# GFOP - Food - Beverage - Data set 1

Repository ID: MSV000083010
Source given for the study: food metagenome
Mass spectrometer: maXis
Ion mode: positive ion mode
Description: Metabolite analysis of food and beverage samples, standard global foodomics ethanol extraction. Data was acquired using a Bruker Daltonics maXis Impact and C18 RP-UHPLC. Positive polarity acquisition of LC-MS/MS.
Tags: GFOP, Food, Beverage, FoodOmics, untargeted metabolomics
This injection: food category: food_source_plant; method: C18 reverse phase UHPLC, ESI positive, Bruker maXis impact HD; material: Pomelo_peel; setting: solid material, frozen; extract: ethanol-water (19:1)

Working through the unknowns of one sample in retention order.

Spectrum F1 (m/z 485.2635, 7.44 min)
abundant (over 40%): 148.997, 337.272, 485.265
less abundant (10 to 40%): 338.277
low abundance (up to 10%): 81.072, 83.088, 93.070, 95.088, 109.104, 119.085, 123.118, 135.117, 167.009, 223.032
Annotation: [M+Na]+ of C23H43O7P; a weak lead is CCCCCC=CCC=CCCCCCCCC(=O)OCC(O)COP(=O)(O)OCC or something close to it. Confidence 0.52.
Possible structures for C23H43O7P [M+Na]+ (probability): CCCCCC=CCC=CCCCCCCCC(=O)OCC(O)COP(=O)(O)OCC, p=0.35; CCCCCC=CCC=CCCCCCCCC(=O)OCC(O)COP(=O)(OC)OC (in silico), p=0.07; other, p=0.58
Annotated peaks: m/z 485.265 precursor; m/z 148.997 C2H7NaO4P+; m/z 135.117 C10H15+; m/z 119.085 C9H11+; m/z 93.070 C7H9+

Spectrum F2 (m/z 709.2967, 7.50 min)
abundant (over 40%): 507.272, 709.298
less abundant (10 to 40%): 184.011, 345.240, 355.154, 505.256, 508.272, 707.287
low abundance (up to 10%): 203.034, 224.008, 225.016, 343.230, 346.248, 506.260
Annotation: Best ion formula, uncertain: C40H46NaO10+. This scan alone may not settle the call. Confidence 0.74.
Annotated peaks: m/z 709.298 precursor; m/z 508.272 C36H37NaO+•; m/z 355.154 C21H23O5+; m/z 345.240 C20H34NaO3+; m/z 225.016 C11H6NaO4+; m/z 203.034 C11H7O4+

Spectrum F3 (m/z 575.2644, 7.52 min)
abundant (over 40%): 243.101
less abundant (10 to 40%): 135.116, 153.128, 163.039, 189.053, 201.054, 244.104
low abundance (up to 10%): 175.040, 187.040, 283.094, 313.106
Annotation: Likely formula C34H38O8 ([M+H]+, ion C34H39O8+). This ion alone may not settle the call. Confidence 0.90.
Annotated peaks: m/z 313.106 C18H17O5+; m/z 243.101 C15H15O3+; m/z 201.054 C12H9O3+; m/z 163.039 C9H7O3+; m/z 153.128 C10H17O+; m/z 135.116 C10H15+

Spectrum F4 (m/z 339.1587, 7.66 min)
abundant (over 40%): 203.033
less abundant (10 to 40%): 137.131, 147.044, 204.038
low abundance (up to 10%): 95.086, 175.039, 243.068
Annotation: Best ion formula, uncertain: C21H23O4+. This ion alone may not settle the call. Confidence 0.82.
Annotated peaks: m/z 203.033 C11H7O4+; m/z 175.039 C10H7O3+; m/z 147.044 C9H7O2+; m/z 95.086 C7H11+

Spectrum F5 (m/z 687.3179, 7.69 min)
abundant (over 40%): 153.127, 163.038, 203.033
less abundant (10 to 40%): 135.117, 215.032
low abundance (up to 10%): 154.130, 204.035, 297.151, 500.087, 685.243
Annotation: Best ion formula, uncertain: C40H47O10+. Confidence 0.66.
Annotated peaks: m/z 203.033 C11H7O4+; m/z 163.038 C9H7O3+; m/z 153.127 C10H17O+; m/z 135.117 C10H15+

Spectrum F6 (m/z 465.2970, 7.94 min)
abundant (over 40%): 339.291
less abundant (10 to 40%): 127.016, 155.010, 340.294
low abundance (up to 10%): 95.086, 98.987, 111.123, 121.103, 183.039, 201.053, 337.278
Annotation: Ion formula C23H46O7P+; adduct and structure open. This ion alone may not settle the call.

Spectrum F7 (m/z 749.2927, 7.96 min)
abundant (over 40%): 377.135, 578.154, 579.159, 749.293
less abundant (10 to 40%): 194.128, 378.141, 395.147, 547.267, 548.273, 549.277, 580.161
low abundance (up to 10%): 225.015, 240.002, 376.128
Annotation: [M+Na]+ of C42H46O11; a weak lead is CC(=CCOc1c2c(cc3occc13)OC1(C=C2)OC(CCC(C)=CCOc2c3ccoc3cc3oc(=O)ccc23)C(C)(C)O1)CCC(O)C(C)(C)O or something close to it. Confidence 0.51.
Possible structures for C42H46O11 [M+Na]+ (probability): CC(=CCOc1c2c(cc3occc13)OC1(C=C2)OC(CCC(C)=CCOc2c3ccoc3cc3oc(=O)ccc23)C(C)(C)O1)CCC(O)C(C)(C)O, p=0.37; Paradisin A, CC(=CCOc1c2ccoc2cc2oc(=O)ccc12)CCC(OC(C)(C)C(O)CCC(C)=CCOc1c2ccoc2cc2oc(=O)ccc12)C(C)(C)O, p=0.19; CC(=CCOc1c2c(cc3ccoc13)OC1(C=C2)OC(CCC(C)=CCOc2c3ccoc3cc3oc(=O)ccc23)C(C)(C)O1)CCC(O)C(C)(C)O, p=0.04; other, p=0.40
Annotated peaks: m/z 749.293 precursor; m/z 579.159 C32H28NaO9+; m/z 578.154 C32H27NaO9+•; m/z 377.135 C21H22NaO5+; m/z 225.015 C11H6NaO4+

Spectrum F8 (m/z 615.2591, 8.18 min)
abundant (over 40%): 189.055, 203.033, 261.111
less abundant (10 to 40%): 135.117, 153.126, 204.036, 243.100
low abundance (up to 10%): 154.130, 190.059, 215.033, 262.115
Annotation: Best ion formula, uncertain: C36H39O9+. This ion alone may not settle the call. Confidence 0.59.
Annotated peaks: m/z 261.111 C15H17O4+; m/z 243.100 C15H15O3+; m/z 215.033 C12H7O4+; m/z 203.033 C11H7O4+; m/z 189.055 C11H9O3+; m/z 153.126 C10H17O+; m/z 135.117 C10H15+
